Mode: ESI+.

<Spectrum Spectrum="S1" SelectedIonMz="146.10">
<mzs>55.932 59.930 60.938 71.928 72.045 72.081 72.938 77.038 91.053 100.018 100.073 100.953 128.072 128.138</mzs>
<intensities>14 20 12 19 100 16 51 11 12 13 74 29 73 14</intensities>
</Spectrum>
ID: Reads as inorganic or metal-containing ion. This scan alone may not settle the call. (p = 0.78). RT 185 s.

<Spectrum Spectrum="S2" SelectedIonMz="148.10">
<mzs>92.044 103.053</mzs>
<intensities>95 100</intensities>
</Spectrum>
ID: Reads as inorganic or metal-containing ion. This scan alone may not settle the call. (p = 0.77). RT 187 s.

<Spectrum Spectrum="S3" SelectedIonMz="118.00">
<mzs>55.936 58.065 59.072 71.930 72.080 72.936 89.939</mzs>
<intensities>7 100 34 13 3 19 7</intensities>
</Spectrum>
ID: Reads as inorganic or metal-containing ion. This scan alone may not settle the call. (p = 0.78). RT 188 s.

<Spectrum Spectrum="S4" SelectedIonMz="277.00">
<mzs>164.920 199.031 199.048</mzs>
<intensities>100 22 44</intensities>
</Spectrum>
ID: Reads as inorganic or metal-containing ion. This scan alone may not settle the call. (p = 0.78). RT 191 s.

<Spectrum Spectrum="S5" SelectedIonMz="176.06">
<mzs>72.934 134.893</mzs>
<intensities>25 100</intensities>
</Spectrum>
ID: Reads as inorganic or metal-containing ion. This scan alone may not settle the call. (p = 0.78). RT 192 s.

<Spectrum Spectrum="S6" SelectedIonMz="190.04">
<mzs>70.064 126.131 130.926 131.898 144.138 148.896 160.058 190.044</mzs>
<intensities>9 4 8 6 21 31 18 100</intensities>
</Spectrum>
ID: Reads as inorganic or metal-containing ion. This scan alone may not settle the call. (p = 0.78). RT 192 s.

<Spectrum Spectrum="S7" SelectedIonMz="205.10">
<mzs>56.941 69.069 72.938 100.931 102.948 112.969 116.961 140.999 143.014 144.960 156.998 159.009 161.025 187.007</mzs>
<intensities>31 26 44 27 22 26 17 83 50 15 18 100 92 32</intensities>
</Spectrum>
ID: Reads as inorganic or metal-containing ion. This scan alone may not settle the call. (p = 0.78) The spectrum may be mixed. RT 196 s.

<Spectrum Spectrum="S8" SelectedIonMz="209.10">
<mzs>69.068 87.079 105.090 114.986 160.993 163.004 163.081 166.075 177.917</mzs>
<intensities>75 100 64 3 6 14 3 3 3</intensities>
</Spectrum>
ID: Reads as inorganic or metal-containing ion. This scan alone may not settle the call. (p = 0.78). RT 196 s.

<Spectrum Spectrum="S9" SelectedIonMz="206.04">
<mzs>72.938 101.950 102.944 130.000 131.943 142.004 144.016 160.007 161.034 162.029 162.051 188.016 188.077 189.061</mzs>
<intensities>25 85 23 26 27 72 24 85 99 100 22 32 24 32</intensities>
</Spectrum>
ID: Reads as siloxane background ion. This scan alone may not settle the call. (p = 0.93) The spectrum may be mixed. RT 197 s.

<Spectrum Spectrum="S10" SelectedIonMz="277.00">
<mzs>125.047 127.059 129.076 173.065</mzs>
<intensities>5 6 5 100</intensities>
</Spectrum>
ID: Reads as inorganic or metal-containing ion. This scan alone may not settle the call. (p = 0.78). RT 199 s.

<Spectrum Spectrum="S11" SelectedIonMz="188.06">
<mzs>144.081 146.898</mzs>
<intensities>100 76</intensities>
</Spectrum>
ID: Reads as inorganic or metal-containing ion. This scan alone may not settle the call. (p = 0.78). RT 200 s.

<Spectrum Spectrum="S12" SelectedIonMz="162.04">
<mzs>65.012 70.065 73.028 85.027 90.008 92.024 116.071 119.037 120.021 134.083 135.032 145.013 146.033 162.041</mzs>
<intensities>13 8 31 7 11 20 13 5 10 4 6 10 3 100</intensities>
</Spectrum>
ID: By mass alone: 145.013 C5H5O5+, 92.024 C4H2N3+. No formula scored well. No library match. RT 202 s.

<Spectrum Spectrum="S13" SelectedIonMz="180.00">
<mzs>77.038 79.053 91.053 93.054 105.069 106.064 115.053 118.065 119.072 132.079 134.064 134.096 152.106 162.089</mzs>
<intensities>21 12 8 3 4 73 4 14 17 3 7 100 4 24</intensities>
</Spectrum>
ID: Reads as inorganic or metal-containing ion. This scan alone may not settle the call. (p = 0.78). RT 207 s.

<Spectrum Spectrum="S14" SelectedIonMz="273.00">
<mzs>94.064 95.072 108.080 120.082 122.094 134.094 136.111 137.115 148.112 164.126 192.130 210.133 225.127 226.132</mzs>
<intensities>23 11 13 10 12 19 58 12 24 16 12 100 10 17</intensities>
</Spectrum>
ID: Reads as inorganic or metal-containing ion. This scan alone may not settle the call. (p = 0.78). RT 212 s.

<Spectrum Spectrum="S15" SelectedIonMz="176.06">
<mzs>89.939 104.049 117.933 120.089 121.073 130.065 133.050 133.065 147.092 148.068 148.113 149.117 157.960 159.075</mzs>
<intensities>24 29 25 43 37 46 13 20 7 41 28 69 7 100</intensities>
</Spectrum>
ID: Reads as inorganic or metal-containing ion. This scan alone may not settle the call. (p = 0.78). RT 215 s.

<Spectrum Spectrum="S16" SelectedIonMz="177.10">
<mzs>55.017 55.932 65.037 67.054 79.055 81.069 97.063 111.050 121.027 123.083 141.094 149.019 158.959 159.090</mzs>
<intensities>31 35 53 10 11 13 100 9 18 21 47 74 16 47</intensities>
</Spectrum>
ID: Reads as inorganic or metal-containing ion. This scan alone may not settle the call. (p = 0.78). RT 216 s.

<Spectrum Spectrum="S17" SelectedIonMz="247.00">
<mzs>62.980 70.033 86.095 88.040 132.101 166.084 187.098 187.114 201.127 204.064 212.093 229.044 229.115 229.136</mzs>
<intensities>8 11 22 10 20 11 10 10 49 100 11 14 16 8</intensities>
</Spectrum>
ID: Reads as inorganic or metal-containing ion. This scan alone may not settle the call. (p = 0.78). RT 217 s.

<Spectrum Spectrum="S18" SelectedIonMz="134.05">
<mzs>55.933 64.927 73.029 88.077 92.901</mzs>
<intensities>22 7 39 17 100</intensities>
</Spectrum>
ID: Reads as inorganic or metal-containing ion. This scan alone may not settle the call. (p = 0.78). RT 218 s.

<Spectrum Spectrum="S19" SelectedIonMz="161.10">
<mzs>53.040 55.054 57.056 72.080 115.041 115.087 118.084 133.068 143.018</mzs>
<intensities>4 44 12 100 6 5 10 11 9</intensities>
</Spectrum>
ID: Reads as inorganic or metal-containing ion. This scan alone may not settle the call. (p = 0.78). RT 219 s.

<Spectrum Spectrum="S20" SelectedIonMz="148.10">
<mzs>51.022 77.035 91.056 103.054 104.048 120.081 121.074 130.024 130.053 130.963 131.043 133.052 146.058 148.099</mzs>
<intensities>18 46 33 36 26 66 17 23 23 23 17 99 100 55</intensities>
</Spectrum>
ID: Reads as inorganic or metal-containing ion. This scan alone may not settle the call. (p = 0.78). RT 221 s.

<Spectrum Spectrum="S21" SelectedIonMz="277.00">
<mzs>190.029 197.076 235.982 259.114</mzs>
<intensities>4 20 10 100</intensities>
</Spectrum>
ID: Reads as inorganic or metal-containing ion. This scan alone may not settle the call. (p = 0.78). RT 222 s.

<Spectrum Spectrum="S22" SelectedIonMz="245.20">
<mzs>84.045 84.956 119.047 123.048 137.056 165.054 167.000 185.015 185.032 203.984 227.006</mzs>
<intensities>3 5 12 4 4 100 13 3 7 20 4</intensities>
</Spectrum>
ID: Reads as inorganic or metal-containing ion. This scan alone may not settle the call. (p = 0.78). RT 222 s.

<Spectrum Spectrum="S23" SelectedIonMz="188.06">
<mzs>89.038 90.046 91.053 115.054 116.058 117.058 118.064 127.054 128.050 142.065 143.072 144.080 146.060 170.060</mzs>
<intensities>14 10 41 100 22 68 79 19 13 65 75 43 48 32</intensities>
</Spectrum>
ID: Reads as inorganic or metal-containing ion. This scan alone may not settle the call. (p = 0.78). RT 226 s.

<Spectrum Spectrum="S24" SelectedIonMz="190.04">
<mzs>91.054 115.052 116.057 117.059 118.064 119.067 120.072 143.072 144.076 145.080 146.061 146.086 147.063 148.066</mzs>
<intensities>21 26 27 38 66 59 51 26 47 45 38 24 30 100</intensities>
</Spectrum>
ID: Reads as inorganic or metal-containing ion. This scan alone may not settle the call. (p = 0.78). RT 226 s.

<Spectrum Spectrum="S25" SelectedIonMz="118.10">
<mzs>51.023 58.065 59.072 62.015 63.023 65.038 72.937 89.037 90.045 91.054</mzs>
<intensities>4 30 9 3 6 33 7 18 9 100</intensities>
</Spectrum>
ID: No formula scored well. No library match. RT 226 s.

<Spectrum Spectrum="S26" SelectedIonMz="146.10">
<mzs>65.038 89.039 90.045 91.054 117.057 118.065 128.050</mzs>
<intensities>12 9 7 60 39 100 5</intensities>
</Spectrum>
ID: Reads as inorganic or metal-containing ion. This scan alone may not settle the call. (p = 0.78) The spectrum may be mixed. RT 226 s.

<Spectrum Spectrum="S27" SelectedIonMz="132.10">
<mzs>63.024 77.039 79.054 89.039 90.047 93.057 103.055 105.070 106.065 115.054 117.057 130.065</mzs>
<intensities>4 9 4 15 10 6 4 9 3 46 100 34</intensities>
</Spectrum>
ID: No formula scored well. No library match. The spectrum may be mixed. RT 227 s.

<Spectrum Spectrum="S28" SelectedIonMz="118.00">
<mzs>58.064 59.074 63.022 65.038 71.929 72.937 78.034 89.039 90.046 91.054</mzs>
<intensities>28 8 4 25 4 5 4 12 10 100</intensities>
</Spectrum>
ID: Reads as inorganic or metal-containing ion. This scan alone may not settle the call. (p = 0.78). RT 227 s.

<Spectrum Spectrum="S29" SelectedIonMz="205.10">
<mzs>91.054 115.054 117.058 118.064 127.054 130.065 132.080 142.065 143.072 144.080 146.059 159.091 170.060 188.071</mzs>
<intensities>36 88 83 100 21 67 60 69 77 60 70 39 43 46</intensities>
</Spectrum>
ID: By mass alone: 127.054 C10H7+. No formula scored well. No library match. RT 227 s.

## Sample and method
Species: Mus musculus
Acquired on: ABI Sciex 5600 TripleTOF
Genotype: Ahr heterozygous (Ahr+/-)
Treatment: none (chow diet)
Material: serum
Sample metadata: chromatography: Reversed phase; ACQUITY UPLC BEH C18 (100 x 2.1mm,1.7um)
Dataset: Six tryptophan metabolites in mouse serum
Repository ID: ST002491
